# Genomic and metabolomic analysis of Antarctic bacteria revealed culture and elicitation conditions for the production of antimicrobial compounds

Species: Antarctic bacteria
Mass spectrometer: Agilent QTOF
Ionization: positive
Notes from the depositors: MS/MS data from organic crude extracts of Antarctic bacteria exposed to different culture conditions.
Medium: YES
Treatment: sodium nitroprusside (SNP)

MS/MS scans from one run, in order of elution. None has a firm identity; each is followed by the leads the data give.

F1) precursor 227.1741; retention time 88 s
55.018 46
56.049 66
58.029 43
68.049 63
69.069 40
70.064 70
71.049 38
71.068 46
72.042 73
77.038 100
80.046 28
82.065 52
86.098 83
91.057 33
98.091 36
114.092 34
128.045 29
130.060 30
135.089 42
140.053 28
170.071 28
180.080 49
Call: Composition C12H23N2O2+; not identified further. A better scan would help confirm this. Much of the strong signal is not assigned to this ion.

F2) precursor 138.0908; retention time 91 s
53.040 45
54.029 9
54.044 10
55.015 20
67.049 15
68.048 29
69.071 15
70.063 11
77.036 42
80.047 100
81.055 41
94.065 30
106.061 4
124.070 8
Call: Ion C8H12NO+, likely [M+H]+ of C8H11NO; structure open. Much of the strong signal is not assigned to this ion.

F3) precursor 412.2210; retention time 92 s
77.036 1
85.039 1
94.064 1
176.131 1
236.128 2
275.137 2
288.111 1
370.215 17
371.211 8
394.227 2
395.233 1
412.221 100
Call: Formula candidates: C23H30N3O4+ 0.55. The first would be C23H29N3O4 as [M+H]+. Assuming C23H30N3O4+: peaks explained: 370.215 C21H28N3O3+, 275.137 C15H19N2O3+, 236.128 C13H18NO3+, 94.064 C6H8N+, 85.039 C3H5N2O+.

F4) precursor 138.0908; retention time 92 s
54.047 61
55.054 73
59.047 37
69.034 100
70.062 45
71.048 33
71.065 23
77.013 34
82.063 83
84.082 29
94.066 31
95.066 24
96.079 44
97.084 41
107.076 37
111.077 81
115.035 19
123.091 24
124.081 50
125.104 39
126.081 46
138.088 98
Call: Low-mass fragments fit 94.066 C6H8N+, 84.082 C5H10N+, 59.047 C3H7O+, 55.054 C4H7+. Commonly read as 84.082 (lysine or pipecolate immonium), though other structures fit.

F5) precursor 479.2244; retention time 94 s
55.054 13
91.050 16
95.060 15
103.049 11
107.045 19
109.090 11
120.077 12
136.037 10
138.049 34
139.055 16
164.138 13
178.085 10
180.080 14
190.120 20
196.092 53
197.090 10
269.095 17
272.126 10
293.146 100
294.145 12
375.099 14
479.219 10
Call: Low-mass fragments fit 103.049 C3H7N2O2+, 55.054 C4H7+.

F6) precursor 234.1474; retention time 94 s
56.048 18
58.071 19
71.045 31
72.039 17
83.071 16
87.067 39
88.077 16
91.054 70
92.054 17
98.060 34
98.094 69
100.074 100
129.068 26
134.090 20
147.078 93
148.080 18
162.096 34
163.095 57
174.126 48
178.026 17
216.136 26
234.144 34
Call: Tentative composition C14H20NO2+. Much of the strong signal is not assigned to this ion.

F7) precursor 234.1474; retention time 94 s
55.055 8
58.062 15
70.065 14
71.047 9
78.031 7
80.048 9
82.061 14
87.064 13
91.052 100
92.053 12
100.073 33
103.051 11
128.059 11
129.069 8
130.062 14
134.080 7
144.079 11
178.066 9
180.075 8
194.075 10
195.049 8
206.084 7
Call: Tentative composition C14H20NO2+. A better scan would help confirm this. Much of the strong signal is not assigned to this ion.

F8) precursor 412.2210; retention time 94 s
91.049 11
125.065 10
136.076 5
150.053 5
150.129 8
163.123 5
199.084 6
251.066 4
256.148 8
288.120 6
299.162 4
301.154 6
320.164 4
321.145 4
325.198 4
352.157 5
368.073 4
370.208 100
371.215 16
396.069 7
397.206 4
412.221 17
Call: Losses from the precursor: C2H2O to 370.208. Low-mass fragments fit 150.129 C10H16N+.

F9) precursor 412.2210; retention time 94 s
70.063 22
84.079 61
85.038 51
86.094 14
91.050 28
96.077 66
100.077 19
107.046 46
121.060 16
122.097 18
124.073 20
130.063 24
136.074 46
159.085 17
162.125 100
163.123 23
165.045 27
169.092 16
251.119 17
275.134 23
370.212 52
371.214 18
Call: Losses from the precursor: C2H2O to 370.212. Low-mass fragments fit 122.097 C8H12N+, 85.038 C3H5N2O+, 84.079 C5H10N+, 70.063 C4H8N+. Commonly read as 84.079 (lysine or pipecolate immonium), 70.063 (proline immonium), though other structures fit.

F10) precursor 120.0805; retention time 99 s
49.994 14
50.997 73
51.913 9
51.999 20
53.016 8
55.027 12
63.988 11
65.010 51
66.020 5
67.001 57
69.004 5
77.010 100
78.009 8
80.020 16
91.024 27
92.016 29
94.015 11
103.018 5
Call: Tentative composition C8H10N+. A better scan would help confirm this. Much of the strong signal is not assigned to this ion.

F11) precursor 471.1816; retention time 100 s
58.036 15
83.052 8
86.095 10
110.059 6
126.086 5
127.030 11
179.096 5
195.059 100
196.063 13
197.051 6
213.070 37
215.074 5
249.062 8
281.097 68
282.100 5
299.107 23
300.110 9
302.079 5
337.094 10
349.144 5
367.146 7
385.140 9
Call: Composition C20H32NaO11+; not identified further. A better scan would help confirm this. Much of the strong signal is not assigned to this ion.

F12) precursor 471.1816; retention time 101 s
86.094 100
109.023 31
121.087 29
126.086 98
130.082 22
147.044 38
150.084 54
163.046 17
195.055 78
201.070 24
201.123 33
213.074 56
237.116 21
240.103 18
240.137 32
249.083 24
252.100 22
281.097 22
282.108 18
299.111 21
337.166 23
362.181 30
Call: Composition C20H32NaO11+; not identified further. A better scan would help confirm this.

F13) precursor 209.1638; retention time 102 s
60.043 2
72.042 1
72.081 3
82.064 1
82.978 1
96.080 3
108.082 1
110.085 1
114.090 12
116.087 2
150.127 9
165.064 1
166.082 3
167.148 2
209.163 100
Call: Tentative composition C12H21N2O+. Estimated probability 0.64.
Annotated peaks: 60.043: C2H6NO+ (loss of C10H15N) | 72.081: C4H10N+ (loss of C8H11NO) | 82.064: C5H8N+ (loss of C7H13NO) | 96.080: C6H10N+ (loss of C6H11NO) | 114.090: C6H12NO+ (loss of C6H9N) | 150.127: C10H16N+ (loss of C2H5NO) | 209.163: precursor

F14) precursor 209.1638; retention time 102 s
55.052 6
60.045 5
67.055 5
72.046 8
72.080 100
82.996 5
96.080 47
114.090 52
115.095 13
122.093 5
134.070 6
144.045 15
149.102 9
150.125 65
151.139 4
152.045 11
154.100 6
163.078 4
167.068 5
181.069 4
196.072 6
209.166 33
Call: Tentative composition C12H21N2O+. Estimated probability 0.60.
Annotated peaks: 60.045: C2H6NO+ (loss of C10H15N) | 67.055: C5H7+ (loss of C7H14N2O) | 72.080: C4H10N+ (loss of C8H11NO) | 96.080: C6H10N+ (loss of C6H11NO) | 114.090: C6H12NO+ (loss of C6H9N) | 209.166: precursor

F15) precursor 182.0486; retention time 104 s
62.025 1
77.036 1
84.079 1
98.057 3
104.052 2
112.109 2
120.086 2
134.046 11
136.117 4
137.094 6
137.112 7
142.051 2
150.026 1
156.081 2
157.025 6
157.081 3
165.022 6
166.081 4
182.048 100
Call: Tentatively 6-Methylthioguanine, CSc1nc(N)nc2[nH]cnc12 (C6H7N5S, [M+H]+).

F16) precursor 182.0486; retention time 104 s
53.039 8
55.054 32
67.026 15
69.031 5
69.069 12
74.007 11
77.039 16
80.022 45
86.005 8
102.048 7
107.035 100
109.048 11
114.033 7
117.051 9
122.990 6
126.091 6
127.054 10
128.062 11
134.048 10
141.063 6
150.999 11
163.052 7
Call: Tentatively 6-Methylthioguanine, CSc1nc(N)nc2[nH]cnc12 (C6H7N5S, [M+H]+). Estimated probability 0.57.
Ranked candidates for C6H7N5S [M+H]+: 6-Methylthioguanine, CSc1nc(N)nc2[nH]cnc12: 57% | 1-Methylthioguanine, Cn1c(N)nc2nc[nH]c2c1=S: 7% | 5-methylsulfanyl-1,2-dihydropyrimido[5,4-e][1,2,4]triazine, CSc1ncnc2c1N=CNN2: 3% | none of these: 33%
Annotated peaks: 86.005: C3H4NS+ (loss of C3H4N4) | 107.035: C4H3N4+ (loss of C2H5NS)

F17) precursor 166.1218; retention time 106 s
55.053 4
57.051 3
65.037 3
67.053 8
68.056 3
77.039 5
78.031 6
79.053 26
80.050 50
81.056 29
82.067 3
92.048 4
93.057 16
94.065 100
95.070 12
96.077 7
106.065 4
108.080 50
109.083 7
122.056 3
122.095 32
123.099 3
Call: Tentative composition C10H16NO+. Estimated probability 0.73.
Annotated peaks: 67.053: C5H7+ (loss of C5H9NO) | 77.039: C6H5+ (loss of C4H11NO) | 79.053: C6H7+ (loss of C4H9NO) | 80.050: C5H6N+ (loss of C5H10O) | 92.048: C6H6N+ (loss of C4H10O) | 94.065: C6H8N+ (loss of C4H8O) | 106.065: C7H8N+ (loss of C3H8O) | 108.080: C7H10N+ (loss of C3H6O) | 122.095: C8H12N+ (loss of C2H4O)

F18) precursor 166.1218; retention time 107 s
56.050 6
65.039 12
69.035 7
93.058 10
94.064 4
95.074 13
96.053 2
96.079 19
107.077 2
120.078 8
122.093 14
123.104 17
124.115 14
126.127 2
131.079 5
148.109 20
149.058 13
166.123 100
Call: Tentative composition C10H16NO+.

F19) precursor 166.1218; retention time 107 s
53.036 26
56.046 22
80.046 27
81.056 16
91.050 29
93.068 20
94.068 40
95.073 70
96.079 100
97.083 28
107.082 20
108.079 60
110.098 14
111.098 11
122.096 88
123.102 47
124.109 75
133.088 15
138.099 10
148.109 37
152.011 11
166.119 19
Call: Composition C10H16NO+; not identified further.

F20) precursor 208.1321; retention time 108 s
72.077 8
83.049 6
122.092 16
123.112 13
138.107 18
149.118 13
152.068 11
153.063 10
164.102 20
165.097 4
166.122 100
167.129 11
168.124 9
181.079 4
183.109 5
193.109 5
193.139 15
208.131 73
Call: Tentative composition C12H18NO2+. Estimated probability 0.76.
Annotated peaks: 83.049: C5H7O+ (loss of C7H11NO) | 166.122: C10H16NO+ (loss of C2H2O) | 208.131: precursor

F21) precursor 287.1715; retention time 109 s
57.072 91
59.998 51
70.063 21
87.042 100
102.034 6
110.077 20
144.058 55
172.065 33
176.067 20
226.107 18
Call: Low-mass fragments fit 70.063 C4H8N+. Commonly read as 70.063 (proline immonium), though other structures fit.

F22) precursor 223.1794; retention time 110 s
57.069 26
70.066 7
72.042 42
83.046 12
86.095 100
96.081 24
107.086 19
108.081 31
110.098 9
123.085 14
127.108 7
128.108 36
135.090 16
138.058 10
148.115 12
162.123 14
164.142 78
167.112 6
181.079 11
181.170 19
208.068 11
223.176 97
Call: Losses from the precursor: C2H2O to 181.170. Low-mass fragments fit 128.108 C7H14NO+, 108.081 C7H10N+, 107.086 C8H11+, 96.081 C6H10N+, 86.095 C5H12N+, 70.066 C4H8N+, 57.069 C4H9+. Commonly read as 86.095 (leucine or isoleucine immonium), though other structures fit.
